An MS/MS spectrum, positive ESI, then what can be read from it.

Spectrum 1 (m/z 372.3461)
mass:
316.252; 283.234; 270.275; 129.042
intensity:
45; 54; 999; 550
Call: The ion is C22H46NO3+. A better scan would help confirm this. Much of the strong signal is not assigned to this ion. RT = 25.9 min

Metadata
Organism or sample type: Homo sapiens
Acquired on: LTQ Orbitrap Velos
Study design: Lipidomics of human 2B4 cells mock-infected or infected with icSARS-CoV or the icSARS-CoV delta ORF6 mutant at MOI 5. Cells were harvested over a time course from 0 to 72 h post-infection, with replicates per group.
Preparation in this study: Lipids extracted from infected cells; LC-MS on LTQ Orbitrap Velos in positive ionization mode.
Time: 36 h post-infection
Material: cells
Dose: MOI 5
Strain: 2B4
Treatment: icSARS-CoV infection
Method: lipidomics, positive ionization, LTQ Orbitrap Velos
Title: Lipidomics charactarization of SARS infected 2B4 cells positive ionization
Tags: proteomics
MassIVE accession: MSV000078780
